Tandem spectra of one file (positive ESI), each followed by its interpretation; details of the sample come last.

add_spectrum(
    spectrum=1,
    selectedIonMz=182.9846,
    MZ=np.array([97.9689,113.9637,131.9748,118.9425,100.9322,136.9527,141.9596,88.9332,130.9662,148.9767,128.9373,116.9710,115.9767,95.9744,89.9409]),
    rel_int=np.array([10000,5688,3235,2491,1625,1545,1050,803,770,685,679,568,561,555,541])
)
Likely inorganic or metal-containing ion. It comes off at 5 s.

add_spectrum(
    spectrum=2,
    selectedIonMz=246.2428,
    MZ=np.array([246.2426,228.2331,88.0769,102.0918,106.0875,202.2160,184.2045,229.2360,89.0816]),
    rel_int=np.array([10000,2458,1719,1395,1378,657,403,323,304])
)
The ion is C14H32NO2+. Likely class: Fatty Acyls. A better scan would help confirm this. It comes off at 301 s.
Peaks: 202.2160 C12H28NO+ (C2H4O lost); 228.2331 C14H30NO+ (H2O lost); 246.2426 C14H32NO2+ precursor

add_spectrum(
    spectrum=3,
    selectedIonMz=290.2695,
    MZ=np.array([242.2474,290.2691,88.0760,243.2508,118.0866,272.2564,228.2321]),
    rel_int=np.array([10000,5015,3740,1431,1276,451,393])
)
Tentative composition C16H36NO3+. It comes off at 334 s.
Chance of each structure for C16H36NO3 [M]+: dodecyl-hydroxy-bis(2-hydroxyethyl)azanium, CCCCCCCCCCCC[N+](O)(CCO)CCO, p=43%; none of these, p=57%
Peaks: 88.0760 C4H10NO+; 118.0866 C5H12NO2+; 242.2474 C15H32NO+ (CH4O2 lost); 290.2691 C16H36NO3+ precursor

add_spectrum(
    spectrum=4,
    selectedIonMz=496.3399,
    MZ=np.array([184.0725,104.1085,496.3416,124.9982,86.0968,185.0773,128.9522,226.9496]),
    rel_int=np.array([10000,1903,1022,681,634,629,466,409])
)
The ion is C24H51NO7P+. Likely class: Glycerophospholipids. A better scan would help confirm this. It comes off at 405 s.
Peaks: 86.0968 C5H12N+; 184.0725 C5H15NO4P+; 496.3416 C24H51NO7P+ precursor

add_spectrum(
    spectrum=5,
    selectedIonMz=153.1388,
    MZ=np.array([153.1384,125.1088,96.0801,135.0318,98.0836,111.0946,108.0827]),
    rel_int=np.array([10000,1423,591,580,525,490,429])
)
The ion is C9H17N2+. A better scan would help confirm this. It comes off at 585 s.

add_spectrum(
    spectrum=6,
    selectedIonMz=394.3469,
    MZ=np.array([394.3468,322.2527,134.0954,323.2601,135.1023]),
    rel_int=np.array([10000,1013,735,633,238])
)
Tentatively DODPA, CC(C)(C)CC(C)(C)c1ccc(Nc2ccc(C(C)(C)CC(C)(C)C)cc2)cc1 (C28H43N, [M+H]+). Likely class: Benzene and substituted derivatives. It comes off at 602 s.
Chance of each structure for C28H43N [M+H]+: DODPA, CC(C)(C)CC(C)(C)c1ccc(Nc2ccc(C(C)(C)CC(C)(C)C)cc2)cc1, p=70%; CCCCCC(C)(C)c1ccc(Nc2ccc(C(C)(C)CCCCC)cc2)cc1, p=12%; CCC(C)(C)C(C)(C)c1ccc(Nc2ccc(C(C)(C)C(C)(C)CC)cc2)cc1, p=4%; none of these, p=14%
Peaks: 322.2527 C23H32N+ (C5H12 lost); 323.2601 C23H33N+•; 394.3468 C28H44N+ precursor

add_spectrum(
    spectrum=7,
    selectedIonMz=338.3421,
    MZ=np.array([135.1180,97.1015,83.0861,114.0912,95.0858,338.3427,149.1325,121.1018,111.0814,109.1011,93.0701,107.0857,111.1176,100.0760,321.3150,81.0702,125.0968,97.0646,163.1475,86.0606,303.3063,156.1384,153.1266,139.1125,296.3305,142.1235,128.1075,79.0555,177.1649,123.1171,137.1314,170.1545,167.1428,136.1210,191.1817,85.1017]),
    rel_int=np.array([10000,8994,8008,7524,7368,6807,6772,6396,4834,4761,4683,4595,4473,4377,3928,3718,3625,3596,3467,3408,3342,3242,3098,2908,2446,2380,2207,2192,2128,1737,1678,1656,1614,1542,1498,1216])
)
The ion is C22H44NO+. Likely class: Fatty Acyls. It comes off at 607 s.
Peaks: 81.0702 C6H9+; 83.0861 C6H11+; 85.1017 C6H13+; 86.0606 C4H8NO+; 93.0701 C7H9+; 95.0858 C7H11+; 97.0646 C6H9O+; 97.1015 C7H13+; 100.0760 C5H10NO+; 107.0857 C8H11+; 109.1011 C8H13+; 111.0814 C7H11O+; 111.1176 C8H15+; 114.0912 C6H12NO+; 121.1018 C9H13+; 123.1171 C9H15+; 125.0968 C8H13O+; 128.1075 C7H14NO+; 139.1125 C9H15O+; 142.1235 C8H16NO+; 149.1325 C11H17+; 153.1266 C10H17O+; 156.1384 C9H18NO+; 163.1475 C12H19+; 167.1428 C11H19O+; 170.1545 C10H20NO+; 296.3305 C20H42N+ (C2H2O lost); 303.3063 C22H39+ (H2O + NH3 lost); 321.3150 C22H41O+ (NH3 lost); 338.3427 C22H44NO+ precursor

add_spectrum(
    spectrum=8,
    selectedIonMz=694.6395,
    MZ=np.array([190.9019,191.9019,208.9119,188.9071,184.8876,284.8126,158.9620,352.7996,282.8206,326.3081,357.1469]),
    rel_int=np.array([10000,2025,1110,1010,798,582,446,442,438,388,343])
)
Likely inorganic or metal-containing ion. It comes off at 609 s.

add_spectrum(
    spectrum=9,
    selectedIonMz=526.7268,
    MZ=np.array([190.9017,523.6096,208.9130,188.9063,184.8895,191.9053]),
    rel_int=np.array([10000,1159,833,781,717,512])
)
Likely inorganic or metal-containing ion. It comes off at 620 s.

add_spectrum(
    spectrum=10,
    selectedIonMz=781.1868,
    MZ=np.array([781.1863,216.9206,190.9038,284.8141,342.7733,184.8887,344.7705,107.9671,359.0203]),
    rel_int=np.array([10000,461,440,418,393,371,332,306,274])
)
Likely siloxane background ion. A better scan would help confirm this. It comes off at 622 s.

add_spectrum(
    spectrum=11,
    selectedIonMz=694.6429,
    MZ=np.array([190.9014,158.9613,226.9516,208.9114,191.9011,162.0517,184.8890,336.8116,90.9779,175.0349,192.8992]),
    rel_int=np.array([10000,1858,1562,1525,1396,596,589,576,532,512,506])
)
Likely inorganic or metal-containing ion. It comes off at 640 s.

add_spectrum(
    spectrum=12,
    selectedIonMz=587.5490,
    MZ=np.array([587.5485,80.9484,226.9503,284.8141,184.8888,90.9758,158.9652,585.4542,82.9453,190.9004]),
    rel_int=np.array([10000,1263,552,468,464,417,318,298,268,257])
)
Likely inorganic or metal-containing ion. It comes off at 641 s.

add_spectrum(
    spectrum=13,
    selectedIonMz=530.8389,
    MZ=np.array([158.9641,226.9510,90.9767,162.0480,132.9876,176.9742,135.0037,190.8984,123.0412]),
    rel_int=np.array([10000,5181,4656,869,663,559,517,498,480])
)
Reads as salt cluster ion (C5H9O12Cl2Na7K+). It comes off at 653 s.

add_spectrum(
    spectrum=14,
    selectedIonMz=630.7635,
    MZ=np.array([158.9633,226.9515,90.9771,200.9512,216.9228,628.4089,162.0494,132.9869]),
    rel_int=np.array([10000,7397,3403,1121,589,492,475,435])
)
Likely inorganic or metal-containing ion. It comes off at 662 s.

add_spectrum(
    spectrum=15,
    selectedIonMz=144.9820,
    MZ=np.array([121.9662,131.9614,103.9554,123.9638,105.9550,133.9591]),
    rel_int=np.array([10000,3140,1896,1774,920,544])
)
Likely inorganic or metal-containing ion. It comes off at 662 s.

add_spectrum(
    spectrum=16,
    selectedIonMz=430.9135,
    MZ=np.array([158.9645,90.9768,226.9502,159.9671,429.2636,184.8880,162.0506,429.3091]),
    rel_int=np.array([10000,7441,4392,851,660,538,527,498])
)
Likely inorganic or metal-containing ion. It comes off at 669 s.

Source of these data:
Acquired on: maXis
Run type: blank
Study: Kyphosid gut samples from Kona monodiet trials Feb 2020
Keywords: fish, seaweed, digestion, metabolomics
Repository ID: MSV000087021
